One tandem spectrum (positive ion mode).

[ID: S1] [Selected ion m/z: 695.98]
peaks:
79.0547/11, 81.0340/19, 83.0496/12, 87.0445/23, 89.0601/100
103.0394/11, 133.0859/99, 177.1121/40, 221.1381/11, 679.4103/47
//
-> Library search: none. Formula: undetermined. Fragments with one fitting formula: 133.0859 C6H13O3+, 103.0394 C4H7O3+, 89.0601 C4H9O2+, 87.0445 C4H7O2+, 83.0496 C5H7O+, 81.0340 C5H5O+, 79.0547 C6H7+. Often a marker: 133.0859 (polyethylene glycol unit), 89.0601 (polyethylene glycol unit); isomers are possible. Observed at 3.6 min.

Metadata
Organism or sample type: Homo sapiens
Mass spectrometer: Q Exactive
Study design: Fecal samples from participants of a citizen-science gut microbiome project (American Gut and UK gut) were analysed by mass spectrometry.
Run details: method: Q Exactive; material: feces
Dataset: AMG SeedGrant
